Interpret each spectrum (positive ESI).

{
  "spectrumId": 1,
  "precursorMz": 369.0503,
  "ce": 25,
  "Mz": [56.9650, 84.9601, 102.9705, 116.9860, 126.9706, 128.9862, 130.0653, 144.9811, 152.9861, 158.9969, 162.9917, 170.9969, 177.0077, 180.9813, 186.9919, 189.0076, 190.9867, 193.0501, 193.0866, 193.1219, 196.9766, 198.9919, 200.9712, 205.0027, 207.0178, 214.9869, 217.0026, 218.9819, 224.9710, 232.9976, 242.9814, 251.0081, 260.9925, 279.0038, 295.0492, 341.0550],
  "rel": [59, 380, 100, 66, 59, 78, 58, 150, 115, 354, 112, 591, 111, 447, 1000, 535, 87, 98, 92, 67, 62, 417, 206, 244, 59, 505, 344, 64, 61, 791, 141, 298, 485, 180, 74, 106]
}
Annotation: Likely metal adduct ion. Confidence 0.60.

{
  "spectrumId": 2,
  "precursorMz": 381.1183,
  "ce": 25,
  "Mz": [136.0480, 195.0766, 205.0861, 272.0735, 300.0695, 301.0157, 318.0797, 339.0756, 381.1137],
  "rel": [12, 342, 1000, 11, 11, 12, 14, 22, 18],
  "annotation": ["", "", "C12H13O3+", "", "", "", "", "", ""]
}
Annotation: Ion formula probably C18H21O9+. Confidence 0.69.

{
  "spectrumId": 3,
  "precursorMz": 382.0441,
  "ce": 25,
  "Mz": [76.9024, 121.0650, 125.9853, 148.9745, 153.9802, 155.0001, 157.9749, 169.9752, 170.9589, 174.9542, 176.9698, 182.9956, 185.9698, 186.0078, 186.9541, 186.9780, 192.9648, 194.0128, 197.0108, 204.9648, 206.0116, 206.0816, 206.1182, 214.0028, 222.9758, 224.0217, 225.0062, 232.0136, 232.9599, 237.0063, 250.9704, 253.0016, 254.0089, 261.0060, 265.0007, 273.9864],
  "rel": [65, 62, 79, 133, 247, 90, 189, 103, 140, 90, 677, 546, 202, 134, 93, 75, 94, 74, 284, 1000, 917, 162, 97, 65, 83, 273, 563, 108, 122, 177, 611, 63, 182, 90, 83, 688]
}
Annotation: Likely metal adduct ion. Confidence 0.55.

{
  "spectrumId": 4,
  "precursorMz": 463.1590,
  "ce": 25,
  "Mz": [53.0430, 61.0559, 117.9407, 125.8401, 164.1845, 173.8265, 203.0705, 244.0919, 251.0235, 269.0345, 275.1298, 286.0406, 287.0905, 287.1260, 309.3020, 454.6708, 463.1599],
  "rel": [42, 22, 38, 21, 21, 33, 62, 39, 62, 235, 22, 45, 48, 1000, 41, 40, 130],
  "annotation": ["", "", "", "", "", "", "C12H11O3+", "", "", "", "", "", "", "C15H20NaO4+", "", "", "C21H28NaO10+ (precursor)"]
}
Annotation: C21H28NaO10+; most likely C21H28O10 as [M+Na]+. No structure assigned. Confidence 0.70.

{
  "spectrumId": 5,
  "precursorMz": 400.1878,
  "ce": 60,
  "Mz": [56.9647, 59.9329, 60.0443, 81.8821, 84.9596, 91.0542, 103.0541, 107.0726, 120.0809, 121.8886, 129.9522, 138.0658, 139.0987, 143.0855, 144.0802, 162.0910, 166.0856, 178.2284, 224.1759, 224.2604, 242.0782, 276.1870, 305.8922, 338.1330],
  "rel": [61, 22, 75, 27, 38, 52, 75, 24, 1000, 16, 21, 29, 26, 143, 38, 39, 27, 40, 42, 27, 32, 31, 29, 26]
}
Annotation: Fragments with one fitting formula: 143.0855 C11H11+, 120.0809 C8H10N+, 103.0541 C8H7+, 91.0542 C7H7+, 60.0443 C2H6NO+. Possible markers: 120.0809 (phenylalanine immonium).

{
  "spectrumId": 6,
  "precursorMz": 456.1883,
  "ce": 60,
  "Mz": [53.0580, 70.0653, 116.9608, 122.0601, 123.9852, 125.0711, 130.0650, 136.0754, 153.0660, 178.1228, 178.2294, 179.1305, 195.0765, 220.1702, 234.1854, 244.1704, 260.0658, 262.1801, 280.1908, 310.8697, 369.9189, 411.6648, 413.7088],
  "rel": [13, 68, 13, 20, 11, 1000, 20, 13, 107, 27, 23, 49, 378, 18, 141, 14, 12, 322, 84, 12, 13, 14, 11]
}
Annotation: Formula candidates: C22H26N5O6+ 0.62. Top candidate: [M+H]+ of C22H25N5O6. Under C22H26N5O6+: main product ions: 195.0765 C9H11N2O3+, 153.0660 C7H9N2O2+, 125.0711 C6H9N2O+, 70.0653 C4H8N+.

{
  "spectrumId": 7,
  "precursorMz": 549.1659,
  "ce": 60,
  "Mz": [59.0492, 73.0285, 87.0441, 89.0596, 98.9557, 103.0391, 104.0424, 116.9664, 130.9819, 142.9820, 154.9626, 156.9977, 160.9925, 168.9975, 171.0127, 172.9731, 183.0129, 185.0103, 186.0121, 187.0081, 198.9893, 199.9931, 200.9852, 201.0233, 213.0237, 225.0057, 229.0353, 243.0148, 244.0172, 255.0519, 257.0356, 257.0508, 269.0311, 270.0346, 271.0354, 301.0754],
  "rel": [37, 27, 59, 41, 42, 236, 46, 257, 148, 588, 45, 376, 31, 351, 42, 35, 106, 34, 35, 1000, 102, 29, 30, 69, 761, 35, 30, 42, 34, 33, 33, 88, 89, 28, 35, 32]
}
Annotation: Fragments with one fitting formula: 103.0391 C4H7O3+, 87.0441 C4H7O2+.

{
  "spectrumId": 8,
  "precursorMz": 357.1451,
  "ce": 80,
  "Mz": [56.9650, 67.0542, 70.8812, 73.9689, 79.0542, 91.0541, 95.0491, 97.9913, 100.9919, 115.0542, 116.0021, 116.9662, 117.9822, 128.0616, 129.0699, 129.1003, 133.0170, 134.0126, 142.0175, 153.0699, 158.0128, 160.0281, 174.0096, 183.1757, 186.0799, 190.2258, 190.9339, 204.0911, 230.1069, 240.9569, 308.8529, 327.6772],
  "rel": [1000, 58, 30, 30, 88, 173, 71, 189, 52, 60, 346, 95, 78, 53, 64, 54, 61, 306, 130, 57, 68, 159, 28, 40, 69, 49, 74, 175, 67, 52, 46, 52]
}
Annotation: Fragments with one fitting formula: 129.0699 C10H9+, 115.0542 C9H7+, 95.0491 C6H7O+, 91.0541 C7H7+, 79.0542 C6H7+, 67.0542 C5H7+. Possible markers: 91.0541 (benzyl or tropylium).

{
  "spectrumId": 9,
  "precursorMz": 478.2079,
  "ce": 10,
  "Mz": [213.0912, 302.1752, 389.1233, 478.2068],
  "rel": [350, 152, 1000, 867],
  "annotation": ["C14H13O2+", "C18H24NO3+", "C20H21O8+", "C24H32NO9+ (precursor)"]
}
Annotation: Ion formula probably C24H32NO9+. This scan alone may not settle the call. Confidence 0.89.

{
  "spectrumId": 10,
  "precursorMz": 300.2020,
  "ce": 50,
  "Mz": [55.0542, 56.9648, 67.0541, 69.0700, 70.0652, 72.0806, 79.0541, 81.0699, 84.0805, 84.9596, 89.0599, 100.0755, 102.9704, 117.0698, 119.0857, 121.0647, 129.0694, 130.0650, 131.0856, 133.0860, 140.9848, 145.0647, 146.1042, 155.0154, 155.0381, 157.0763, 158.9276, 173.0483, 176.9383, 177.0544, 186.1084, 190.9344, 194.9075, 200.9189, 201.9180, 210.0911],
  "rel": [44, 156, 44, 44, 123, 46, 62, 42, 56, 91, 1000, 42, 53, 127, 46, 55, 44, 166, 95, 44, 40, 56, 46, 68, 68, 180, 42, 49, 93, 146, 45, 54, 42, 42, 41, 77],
  "annotation": ["C4H7+", "", "C5H7+", "C5H9+", "", "", "C6H7+", "C6H9+", "", "", "C4H9O2+", "", "", "C9H9+", "C9H11+", "C8H9O+", "C10H9+", "", "C10H11+", "C6H13O3+", "", "C10H9O+", "", "", "", "", "", "", "", "", "", "", "", "", "", ""]
}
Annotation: Tentatively Hexaethylene glycol, OCCOCCOCCOCCOCCOCCO (C12H26O7, [M+NH4]+). This scan alone may not settle the call. Confidence 0.52.
Ranked candidates for C12H26O7 [M+NH4]+: Hexaethylene glycol, OCCOCCOCCOCCOCCOCCO (0.52); none of these (0.48)

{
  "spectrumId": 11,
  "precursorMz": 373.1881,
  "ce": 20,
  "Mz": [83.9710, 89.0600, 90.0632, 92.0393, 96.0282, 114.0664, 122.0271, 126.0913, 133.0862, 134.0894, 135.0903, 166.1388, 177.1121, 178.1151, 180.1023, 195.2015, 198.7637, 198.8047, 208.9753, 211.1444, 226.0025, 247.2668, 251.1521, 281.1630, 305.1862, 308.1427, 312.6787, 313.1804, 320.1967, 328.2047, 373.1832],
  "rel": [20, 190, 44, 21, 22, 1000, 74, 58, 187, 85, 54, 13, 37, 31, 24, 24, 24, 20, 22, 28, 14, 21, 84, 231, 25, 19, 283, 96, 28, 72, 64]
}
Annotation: Fragments with one fitting formula: 133.0862 C6H13O3+, 126.0913 C7H12NO+, 114.0664 C4H8N3O+, 89.0600 C4H9O2+. Possible markers: 133.0862 (polyethylene glycol unit), 89.0600 (polyethylene glycol unit).

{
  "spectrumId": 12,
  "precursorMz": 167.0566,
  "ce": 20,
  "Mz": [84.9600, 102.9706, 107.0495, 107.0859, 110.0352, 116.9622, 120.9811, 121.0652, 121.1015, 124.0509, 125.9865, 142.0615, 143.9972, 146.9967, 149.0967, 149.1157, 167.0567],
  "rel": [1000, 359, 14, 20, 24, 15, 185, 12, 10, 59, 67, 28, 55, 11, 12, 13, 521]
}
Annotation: Ion formula probably C6H7N4O2+. Much of the strong signal is not assigned to this ion.

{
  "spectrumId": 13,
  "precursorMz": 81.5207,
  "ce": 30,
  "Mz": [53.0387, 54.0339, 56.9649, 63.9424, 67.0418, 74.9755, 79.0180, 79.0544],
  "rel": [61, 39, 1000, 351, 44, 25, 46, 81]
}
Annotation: Unassigned.

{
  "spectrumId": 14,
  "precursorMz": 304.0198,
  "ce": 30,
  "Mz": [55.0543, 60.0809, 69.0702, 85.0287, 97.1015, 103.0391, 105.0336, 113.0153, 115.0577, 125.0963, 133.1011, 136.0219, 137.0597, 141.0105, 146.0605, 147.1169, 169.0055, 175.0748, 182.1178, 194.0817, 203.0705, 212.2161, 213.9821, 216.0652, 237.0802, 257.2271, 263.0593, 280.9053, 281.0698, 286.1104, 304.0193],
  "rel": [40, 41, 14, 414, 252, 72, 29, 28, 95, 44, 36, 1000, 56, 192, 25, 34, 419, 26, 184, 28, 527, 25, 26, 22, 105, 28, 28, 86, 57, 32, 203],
  "annotation": ["", "", "", "C4H5O2+", "", "", "", "", "", "", "", "C7H6NS+", "", "C7H6ClO+", "", "", "C8H6ClO2+", "", "", "", "", "", "", "", "", "", "", "", "", "", "C15H11ClNO2S+ (precursor)"]
}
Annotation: Ion formula probably C15H11ClNO2S+. Confidence 0.64.

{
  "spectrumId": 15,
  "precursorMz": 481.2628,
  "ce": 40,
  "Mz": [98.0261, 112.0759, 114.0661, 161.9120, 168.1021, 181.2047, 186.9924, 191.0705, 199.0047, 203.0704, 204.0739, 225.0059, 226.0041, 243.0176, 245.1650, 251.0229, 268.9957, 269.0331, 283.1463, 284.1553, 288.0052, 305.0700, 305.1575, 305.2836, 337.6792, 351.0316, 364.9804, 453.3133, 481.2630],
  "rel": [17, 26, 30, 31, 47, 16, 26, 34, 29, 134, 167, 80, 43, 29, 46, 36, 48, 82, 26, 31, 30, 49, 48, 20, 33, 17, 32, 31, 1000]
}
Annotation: Fragments with one fitting formula: 168.1021 C9H14NO2+, 114.0661 C4H8N3O+, 112.0759 C6H10NO+.

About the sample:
Species named by the depositors: Homo sapiens
Title: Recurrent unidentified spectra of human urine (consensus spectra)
